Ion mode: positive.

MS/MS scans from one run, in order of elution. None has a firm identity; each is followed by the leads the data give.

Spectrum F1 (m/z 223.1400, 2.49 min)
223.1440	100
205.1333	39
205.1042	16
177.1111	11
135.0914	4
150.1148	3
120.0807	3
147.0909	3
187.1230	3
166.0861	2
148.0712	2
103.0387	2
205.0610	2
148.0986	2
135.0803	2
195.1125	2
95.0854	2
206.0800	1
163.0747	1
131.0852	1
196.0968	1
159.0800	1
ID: Low-mass fragments fit 147.0909 C9H11N2+. No confident formula. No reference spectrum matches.

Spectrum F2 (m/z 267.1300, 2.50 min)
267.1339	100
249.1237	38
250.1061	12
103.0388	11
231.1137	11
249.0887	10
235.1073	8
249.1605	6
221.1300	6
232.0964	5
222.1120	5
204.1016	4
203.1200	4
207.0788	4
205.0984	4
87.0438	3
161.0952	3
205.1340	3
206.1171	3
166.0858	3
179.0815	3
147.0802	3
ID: Reads as calcium adduct ion (CaC10H27O3S+). Estimated probability 0.51.

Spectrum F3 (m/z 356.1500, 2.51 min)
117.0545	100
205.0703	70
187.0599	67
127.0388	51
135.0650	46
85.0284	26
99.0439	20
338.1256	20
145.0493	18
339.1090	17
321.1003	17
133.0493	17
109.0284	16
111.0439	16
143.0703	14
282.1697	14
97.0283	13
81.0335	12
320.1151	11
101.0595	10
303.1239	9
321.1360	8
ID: Low-mass fragments fit 145.0493 C6H9O4+, 143.0703 C7H11O3+, 135.0650 C5H11O4+, 133.0493 C5H9O4+, 127.0388 C6H7O3+, 117.0545 C5H9O3+, 111.0439 C6H7O2+, 109.0284 C6H5O2+, 101.0595 C5H9O2+, 99.0439 C5H7O2+, 97.0283 C5H5O2+, 85.0284 C4H5O2+, 81.0335 C5H5O+. No confident formula. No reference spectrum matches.
